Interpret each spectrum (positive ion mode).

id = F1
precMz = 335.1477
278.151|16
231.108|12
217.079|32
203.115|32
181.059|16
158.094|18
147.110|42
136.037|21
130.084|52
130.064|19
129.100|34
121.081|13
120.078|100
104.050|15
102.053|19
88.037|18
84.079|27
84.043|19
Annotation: Small ions: 147.110 C6H15N2O2+, 130.064 C9H8N+, 102.053 C4H8NO2+, 88.037 C3H6NO2+, 84.079 C5H10N+. RT = 143 s

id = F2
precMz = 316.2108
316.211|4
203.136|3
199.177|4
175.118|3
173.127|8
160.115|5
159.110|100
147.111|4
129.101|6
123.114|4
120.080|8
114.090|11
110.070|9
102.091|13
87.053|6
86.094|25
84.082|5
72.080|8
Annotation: The ion is C16H30NO5+. This scan alone may not settle the call. Some main peaks are unassigned, so the spectrum may be mixed. RT = 146 s

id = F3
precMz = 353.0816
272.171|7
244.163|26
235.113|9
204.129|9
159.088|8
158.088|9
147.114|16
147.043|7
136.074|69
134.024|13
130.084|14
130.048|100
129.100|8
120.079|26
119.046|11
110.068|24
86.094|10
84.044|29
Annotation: Small ions: 86.094 C5H12N+, 84.044 C4H6NO+. RT = 146 s

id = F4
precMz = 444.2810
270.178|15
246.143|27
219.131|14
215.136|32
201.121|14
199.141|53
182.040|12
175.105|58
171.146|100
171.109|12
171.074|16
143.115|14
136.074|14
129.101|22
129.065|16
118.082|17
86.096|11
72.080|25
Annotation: Likely formula C20H37N5O6 ([M+H]+, ion C20H38N5O6+). RT = 152 s.
Possible structures for C20H37N5O6 [M+H]+ (probability): CC(NC(=O)C(NC(=O)C(N)C(C)C)C(C)C)C(=O)NCC(=O)NC(C(=O)O)C(C)C (in silico) 0.19; other 0.81
Peak formulas, by exact mass: m/z 72.080 C4H10N+; m/z 86.096 C5H12N+; m/z 129.065 C5H9N2O2+; m/z 129.101 C6H13N2O+; m/z 171.074 C7H11N2O3+; m/z 182.040 C3H8N3O6+; m/z 199.141 C10H19N2O2+; m/z 201.121 C9H17N2O3+; m/z 215.136 C10H19N2O3+; m/z 219.131 C9H19N2O4+; m/z 246.143 C10H20N3O4+ (C10H18N2O2 lost); m/z 270.178 C13H24N3O3+ (C7H14N2O3 lost)

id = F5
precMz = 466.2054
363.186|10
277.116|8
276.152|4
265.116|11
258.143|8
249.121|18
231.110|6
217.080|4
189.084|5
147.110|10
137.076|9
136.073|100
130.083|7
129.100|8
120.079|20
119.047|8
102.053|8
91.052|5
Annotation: Small ions: 147.110 C6H15N2O2+, 102.053 C4H8NO2+. RT = 155 s

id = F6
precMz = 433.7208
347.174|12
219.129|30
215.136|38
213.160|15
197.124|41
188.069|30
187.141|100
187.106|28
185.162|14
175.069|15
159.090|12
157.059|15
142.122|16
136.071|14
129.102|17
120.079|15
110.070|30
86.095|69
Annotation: Small ions: 86.095 C5H12N+. RT = 155 s

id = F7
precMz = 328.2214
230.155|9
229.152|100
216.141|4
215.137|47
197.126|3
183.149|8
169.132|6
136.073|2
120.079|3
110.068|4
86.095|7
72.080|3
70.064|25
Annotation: Tentatively CCC(C)C(NC(=O)C1CCCN1C(=O)C(N)C(C)C)C(=O)O or a related isomer (C16H29N3O4, [M+H]+). RT = 157 s.
Possible structures for C16H29N3O4 [M+H]+ (probability): CCC(C)C(NC(=O)C1CCCN1C(=O)C(N)C(C)C)C(=O)O 0.32; Diprotin B, CC(C)CC(NC(=O)C1CCCN1C(=O)C(N)C(C)C)C(=O)O 0.21; Ile-Pro-Val, CCC(C)C(N)C(=O)N1CCCC1C(=O)NC(C(=O)O)C(C)C 0.04; other 0.43
Peak formulas, by exact mass: m/z 70.064 C4H8N+; m/z 86.095 C5H12N+; m/z 169.132 C9H17N2O+ (C7H13NO3 lost); m/z 183.149 C10H19N2O+ (C6H11NO3 lost); m/z 215.137 C10H19N2O3+ (C6H11NO lost); m/z 229.152 C11H21N2O3+ (C5H9NO lost)

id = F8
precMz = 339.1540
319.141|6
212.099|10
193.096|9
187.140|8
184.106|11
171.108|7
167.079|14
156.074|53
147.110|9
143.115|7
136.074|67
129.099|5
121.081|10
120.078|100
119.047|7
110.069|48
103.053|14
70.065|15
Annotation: Small ions: 70.065 C4H8N+. RT = 157 s

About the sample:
Source: Mus musculus
Acquired on: impact
Study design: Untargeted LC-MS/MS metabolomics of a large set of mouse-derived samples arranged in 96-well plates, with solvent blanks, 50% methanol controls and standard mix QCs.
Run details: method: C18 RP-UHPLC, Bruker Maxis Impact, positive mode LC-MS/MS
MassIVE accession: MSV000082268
